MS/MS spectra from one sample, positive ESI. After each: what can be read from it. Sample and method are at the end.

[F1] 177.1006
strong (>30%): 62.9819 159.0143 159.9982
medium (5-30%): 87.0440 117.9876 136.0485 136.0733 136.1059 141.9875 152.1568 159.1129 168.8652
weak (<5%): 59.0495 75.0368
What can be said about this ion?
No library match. No formula scored well. Observed at 9.4 min.

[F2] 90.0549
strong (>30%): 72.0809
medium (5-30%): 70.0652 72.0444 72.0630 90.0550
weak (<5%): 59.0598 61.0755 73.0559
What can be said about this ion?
Composition C3H8NO2+; not identified further. Much of the strong signal is not assigned to this ion. Observed at 9.7 min.

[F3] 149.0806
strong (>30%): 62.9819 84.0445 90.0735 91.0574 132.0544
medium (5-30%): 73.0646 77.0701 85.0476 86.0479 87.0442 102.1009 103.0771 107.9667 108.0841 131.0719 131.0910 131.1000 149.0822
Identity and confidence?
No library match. No formula scored well. Precursor loses NH3 to 132.0544. Small ions: 87.0442 C4H7O2+, 84.0445 C4H6NO+, 73.0646 C4H9O+. Commonly read as 84.0445 (glutamate or glutamine fragment), though other structures fit. Observed at 8.9 min.

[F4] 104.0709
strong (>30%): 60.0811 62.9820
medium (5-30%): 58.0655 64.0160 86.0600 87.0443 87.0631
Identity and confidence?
C4H10NO2+; most likely C4H9NO2 as [M+H]+. No structure assigned. Observed at 9.3 min.

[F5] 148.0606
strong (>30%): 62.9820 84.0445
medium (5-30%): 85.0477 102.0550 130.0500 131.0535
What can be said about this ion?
[M+H]+ of C5H9NO4, probably glutamic acid, NC(CCC(=O)O)C(=O)O. Much of the strong signal is not assigned to this ion. Observed at 9.3 min.

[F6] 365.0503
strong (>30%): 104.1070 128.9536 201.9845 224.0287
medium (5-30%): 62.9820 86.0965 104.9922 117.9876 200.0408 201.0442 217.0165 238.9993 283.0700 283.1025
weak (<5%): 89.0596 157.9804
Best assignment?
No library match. No formula scored well. Small ions: 104.1070 C5H14NO+, 86.0965 C5H12N+. Commonly read as 104.1070 (choline), 86.0965 (leucine or isoleucine immonium), though other structures fit. Observed at 9.2 min.

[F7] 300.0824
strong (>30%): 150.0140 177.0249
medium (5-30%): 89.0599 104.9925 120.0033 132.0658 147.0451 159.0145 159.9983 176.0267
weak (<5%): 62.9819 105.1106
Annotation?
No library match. No formula scored well. Small ions: 132.0658 C5H10NO3+, 89.0599 C4H9O2+. Observed at 9.1 min.

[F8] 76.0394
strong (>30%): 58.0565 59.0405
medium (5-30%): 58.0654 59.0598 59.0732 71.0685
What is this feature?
Composition C2H6NO2+; not identified further. Much of the strong signal is not assigned to this ion. Observed at 9.2 min.

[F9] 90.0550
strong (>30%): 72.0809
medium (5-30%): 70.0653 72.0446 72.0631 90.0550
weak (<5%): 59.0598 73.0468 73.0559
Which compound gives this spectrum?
C3H8NO2+; most likely C3H7NO2 as [M+H]+. No structure assigned. Observed at 9.1 min.

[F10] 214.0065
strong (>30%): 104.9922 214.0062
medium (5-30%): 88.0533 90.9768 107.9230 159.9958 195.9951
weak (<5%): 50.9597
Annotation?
Reads as salt cluster ion (C5H7NO4Na3+). Observed at 9.4 min.

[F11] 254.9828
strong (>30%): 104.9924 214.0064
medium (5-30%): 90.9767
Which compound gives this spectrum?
Reads as salt cluster ion (C5H7O6Na4+). Observed at 9.5 min.

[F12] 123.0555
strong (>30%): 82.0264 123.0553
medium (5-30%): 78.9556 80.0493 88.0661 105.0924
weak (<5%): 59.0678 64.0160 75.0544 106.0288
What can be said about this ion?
Composition C6H7N2O+; not identified further. Observed at 9.2 min.

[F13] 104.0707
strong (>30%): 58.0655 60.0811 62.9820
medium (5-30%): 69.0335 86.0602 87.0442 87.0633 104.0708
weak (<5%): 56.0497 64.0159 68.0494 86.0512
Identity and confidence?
C4H10NO2+; most likely C4H9NO2 as [M+H]+. No structure assigned. Observed at 9.8 min.

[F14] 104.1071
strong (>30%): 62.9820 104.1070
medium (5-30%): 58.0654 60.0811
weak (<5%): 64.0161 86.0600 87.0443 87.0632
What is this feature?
Composition C5H14NO+; not identified further. Observed at 9.3 min.

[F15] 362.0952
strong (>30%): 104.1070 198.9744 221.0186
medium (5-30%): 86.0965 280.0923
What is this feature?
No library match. No formula scored well. Small ions: 104.1070 C5H14NO+, 86.0965 C5H12N+. Commonly read as 104.1070 (choline), 86.0965 (leucine or isoleucine immonium), though other structures fit. Observed at 9.1 min.

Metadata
Source: Mus musculus
MS platform: Q Exactive
Material: bone marrow-derived macrophages
Method: Q Exactive; 13C6-glucose labelling
Title: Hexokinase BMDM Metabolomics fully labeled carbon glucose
